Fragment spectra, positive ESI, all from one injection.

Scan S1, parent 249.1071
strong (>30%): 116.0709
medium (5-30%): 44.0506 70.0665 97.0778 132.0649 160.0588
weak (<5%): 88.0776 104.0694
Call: C9H17N2O6+; most likely C9H16N2O6 as [M+H]+. No structure assigned. Likely class: Carboxylic acids and derivatives. This scan alone may not settle the call. (p = 0.93).
Possible structures for C9H16N2O6 [M+H]+ (probability): 2-[2-[bis(carboxymethyl)amino]ethyl-methylamino]acetic acid, CN(CCN(CC(=O)O)CC(=O)O)CC(=O)O (0.44) | CC(NCCN(CC(=O)O)CC(=O)O)C(=O)O (in silico) (0.06) | other (0.50)
Fragment ions: m/z 132.0649 C5H10NO3+ (C4H7NO3 lost) | m/z 116.0709 C5H10NO2+ (C4H7NO4 lost)

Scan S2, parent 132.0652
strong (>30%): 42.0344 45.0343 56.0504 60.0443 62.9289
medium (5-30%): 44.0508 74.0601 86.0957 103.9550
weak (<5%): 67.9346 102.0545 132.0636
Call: C5H10NO3+; most likely C5H9NO3 as [M+H]+. No structure assigned. (p = 0.87).
Possible structures for C5H9NO3 [M+H]+ (probability): 3-(2-hydroxyethyl)-1,3-oxazolidin-5-one, O=C1CN(CCO)CO1 (0.11) | 2-(1,3-oxazolidin-3-yl)acetic acid, O=C(O)CN1CCOC1 (0.10) | other (0.79)
Fragment ions: m/z 102.0545 C4H8NO2+ (CH2O lost) | m/z 74.0601 C3H8NO+ (C2H2O2 lost) | m/z 60.0443 C2H6NO+ (C3H4O2 lost) | m/z 56.0504 C3H6N+ (C2H4O3 lost) | m/z 45.0343 C2H5O+ (C3H5NO2 lost) | m/z 42.0344 C2H4N+ (C3H6O3 lost)

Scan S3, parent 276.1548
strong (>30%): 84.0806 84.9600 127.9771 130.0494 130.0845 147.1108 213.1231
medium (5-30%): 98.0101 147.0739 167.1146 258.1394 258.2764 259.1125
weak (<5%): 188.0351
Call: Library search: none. No formula scored well. Small ions: 130.0494 C5H8NO3+, 84.0806 C5H10N+. Commonly read as 84.0806 (lysine or pipecolate immonium), though other structures fit.

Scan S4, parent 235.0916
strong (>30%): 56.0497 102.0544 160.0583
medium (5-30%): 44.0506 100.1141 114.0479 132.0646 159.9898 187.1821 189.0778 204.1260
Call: Tentatively Ethylenediaminetriacetic acid, O=C(O)CNCCN(CC(=O)O)CC(=O)O (C8H14N2O6, [M+H]+). Likely class: Carboxylic acids and derivatives. This scan alone may not settle the call. (p = 0.66).
Possible structures for C8H14N2O6 [M+H]+ (probability): Ethylenediaminetriacetic acid, O=C(O)CNCCN(CC(=O)O)CC(=O)O (0.66) | other (0.34)
Fragment ions: m/z 132.0646 C5H10NO3+ (C3H5NO3 lost) | m/z 102.0544 C4H8NO2+ (C4H7NO4 lost) | m/z 56.0497 C3H6N+ (C5H9NO6 lost)

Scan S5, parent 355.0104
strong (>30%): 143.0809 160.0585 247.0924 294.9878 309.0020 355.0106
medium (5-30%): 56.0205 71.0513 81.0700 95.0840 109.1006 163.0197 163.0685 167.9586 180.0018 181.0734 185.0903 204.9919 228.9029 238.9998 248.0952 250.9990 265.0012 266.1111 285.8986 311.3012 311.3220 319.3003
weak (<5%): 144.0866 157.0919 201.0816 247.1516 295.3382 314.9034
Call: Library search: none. No formula scored well. Small ions: 143.0809 C6H11N2O2+, 109.1006 C8H13+, 81.0700 C6H9+.

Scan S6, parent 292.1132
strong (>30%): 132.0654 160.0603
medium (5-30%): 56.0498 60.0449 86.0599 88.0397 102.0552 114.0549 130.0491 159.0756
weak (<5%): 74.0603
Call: Tentatively NC(=O)CN(CCN(CC(=O)O)CC(=O)O)CC(=O)O (C10H17N3O7, [M+H]+). (p = 0.69).
Possible structures for C10H17N3O7 [M+H]+ (probability): NC(=O)CN(CCN(CC(=O)O)CC(=O)O)CC(=O)O (0.69) | other (0.31)
Fragment ions: m/z 160.0603 C6H10NO4+ (C4H8N2O3 lost) | m/z 159.0756 C6H11N2O3+ (C4H7NO4 lost) | m/z 132.0654 C5H10NO3+ (C5H8N2O4 lost) | m/z 130.0491 C5H8NO3+ (C5H10N2O4 lost) | m/z 114.0549 C5H8NO2+ (C5H10N2O5 lost) | m/z 102.0552 C4H8NO2+ (C6H10N2O5 lost) | m/z 88.0397 C3H6NO2+ | m/z 86.0599 C4H8NO+ | m/z 74.0603 C3H8NO+ | m/z 60.0449 C2H6NO+ | m/z 56.0498 C3H6N+

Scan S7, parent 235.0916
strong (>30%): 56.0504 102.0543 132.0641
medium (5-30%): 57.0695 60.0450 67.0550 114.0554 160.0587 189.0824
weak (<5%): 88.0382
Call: Tentatively Ethylenediaminetriacetic acid, O=C(O)CNCCN(CC(=O)O)CC(=O)O (C8H14N2O6, [M+H]+). (p = 0.69).
Possible structures for C8H14N2O6 [M+H]+ (probability): Ethylenediaminetriacetic acid, O=C(O)CNCCN(CC(=O)O)CC(=O)O (0.69) | other (0.31)
Fragment ions: m/z 114.0554 C5H8NO2+ (C3H7NO4 lost) | m/z 102.0543 C4H8NO2+ (C4H7NO4 lost) | m/z 88.0382 C3H6NO2+ (C5H9NO4 lost) | m/z 67.0550 C5H7+ (C3H8N2O6 lost) | m/z 60.0450 C2H6NO+ (C6H9NO5 lost) | m/z 57.0695 C4H9+ (C4H6N2O6 lost) | m/z 56.0504 C3H6N+ (C5H9NO6 lost)

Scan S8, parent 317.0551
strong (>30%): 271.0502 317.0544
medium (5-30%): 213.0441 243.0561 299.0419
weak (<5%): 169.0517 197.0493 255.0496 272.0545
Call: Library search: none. Candidate ion formulas, none certain: C10H13N4O6S+ (69% of fragment height). Precursor loses CH2O2 to 271.0502.

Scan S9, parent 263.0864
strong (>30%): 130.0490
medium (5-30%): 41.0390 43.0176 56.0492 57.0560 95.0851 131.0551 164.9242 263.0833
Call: Best ion formula, uncertain: C9H15N2O7+. Likely class: Carboxylic acids and derivatives. (p = 0.68).
Possible structures for C9H14N2O7 [M+H]+ (probability): Asp-Glu, NC(CC(=O)O)C(=O)NC(CCC(=O)O)C(=O)O (0.12) | Glutamylaspartate, NC(CCC(=O)NC(CC(=O)O)C(=O)O)C(=O)O (0.03) | other (0.85)
Fragment ions: m/z 130.0490 C5H8NO3+ (C4H7NO4 lost) | m/z 95.0851 C7H11+ (C2H4N2O7 lost) | m/z 56.0492 C3H6N+ | m/z 43.0176 C2H3O+ | m/z 41.0390 C3H5+

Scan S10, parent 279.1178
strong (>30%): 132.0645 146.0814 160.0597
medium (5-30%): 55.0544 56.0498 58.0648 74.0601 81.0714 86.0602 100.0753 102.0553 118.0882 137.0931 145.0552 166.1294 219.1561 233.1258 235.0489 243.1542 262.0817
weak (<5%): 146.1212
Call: Likely Hydroxyethylethylenediaminetriacetic acid, O=C(O)CN(CCO)CCN(CC(=O)O)CC(=O)O (C10H18N2O7, [M+H]+). (p = 0.77).
Possible structures for C10H18N2O7 [M+H]+ (probability): Hydroxyethylethylenediaminetriacetic acid, O=C(O)CN(CCO)CCN(CC(=O)O)CC(=O)O (0.77) | other (0.23)
Fragment ions: m/z 160.0597 C6H10NO4+ (piece *CCN(CC(=O)O)CC(=O)O) | m/z 146.0814 C6H12NO3+ (piece *CCN(CCO)CC(=O)O) | m/z 132.0645 C5H10NO3+ (piece *CN(CCO)CC(=O)O) | m/z 102.0553 C4H8NO2+ (C6H11NO5 lost) | m/z 100.0753 C5H10NO+ (C5H9NO6 lost) | m/z 86.0602 C4H8NO+ (C6H11NO6 lost) | m/z 74.0601 C3H8NO+ | m/z 58.0648 C3H8N+ | m/z 56.0498 C3H6N+ | m/z 55.0544 C4H7+

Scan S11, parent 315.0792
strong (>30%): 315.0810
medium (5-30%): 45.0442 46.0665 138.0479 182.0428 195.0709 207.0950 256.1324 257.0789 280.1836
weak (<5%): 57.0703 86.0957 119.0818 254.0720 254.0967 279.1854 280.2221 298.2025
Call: Likely EDTA, O=C(O)CN(CCN(CC(=O)O)CC(=O)O)CC(=O)O (C10H16N2O8, [M+Na]+).

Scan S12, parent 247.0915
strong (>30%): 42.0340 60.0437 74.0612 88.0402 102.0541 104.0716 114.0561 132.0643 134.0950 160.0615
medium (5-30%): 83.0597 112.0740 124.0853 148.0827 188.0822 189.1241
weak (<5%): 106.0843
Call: Best ion formula, uncertain: C9H15N2O6+. The call may need more than this one scan.

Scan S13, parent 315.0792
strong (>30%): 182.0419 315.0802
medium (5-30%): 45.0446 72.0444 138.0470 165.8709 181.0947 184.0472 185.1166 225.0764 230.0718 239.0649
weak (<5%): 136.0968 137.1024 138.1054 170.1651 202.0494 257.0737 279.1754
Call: Likely EDTA, O=C(O)CN(CCN(CC(=O)O)CC(=O)O)CC(=O)O (C10H16N2O8, [M+Na]+). Likely class: Carboxylic acids and derivatives. (p = 0.71).
Possible structures for C10H16N2O8 [M+Na]+ (probability): EDTA, O=C(O)CN(CCN(CC(=O)O)CC(=O)O)CC(=O)O (0.71) | other (0.29)
Fragment ions: m/z 315.0802 C10H16N2NaO8+ precursor | m/z 257.0737 C8H14N2NaO6+ (C2H2O2 lost) | m/z 182.0419 C6H9NNaO4+ (C4H7NO4 lost) | m/z 181.0947 C7H14N2NaO2+ (C3H2O6 lost) | m/z 136.0968 C5H14NO3+ (C5H2NNaO5 lost) | m/z 72.0444 C3H6NO+

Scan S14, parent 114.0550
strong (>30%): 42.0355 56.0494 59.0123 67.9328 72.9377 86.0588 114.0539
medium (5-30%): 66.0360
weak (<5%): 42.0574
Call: C5H8NO2+; most likely C5H7NO2 as [M+H]+. No structure assigned.

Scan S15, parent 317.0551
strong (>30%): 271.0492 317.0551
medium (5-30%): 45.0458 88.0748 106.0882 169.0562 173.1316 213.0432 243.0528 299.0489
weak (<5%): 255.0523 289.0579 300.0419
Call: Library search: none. Candidate ion formulas, none certain: C10H13N4O6S+ (60% of fragment height). Precursor loses CH2O2 to 271.0492. Small ions: 88.0748 C4H10NO+.

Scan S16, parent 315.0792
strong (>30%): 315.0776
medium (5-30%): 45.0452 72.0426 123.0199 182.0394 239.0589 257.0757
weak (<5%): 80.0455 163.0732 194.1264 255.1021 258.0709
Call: Composition C10H16N2NaO8+; not identified further.

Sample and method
Species: Homo sapiens
Instrument: 6545 Q-TOF LC/MS
Data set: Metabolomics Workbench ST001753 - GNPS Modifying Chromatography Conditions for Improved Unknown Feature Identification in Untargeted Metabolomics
Keywords: GNPS
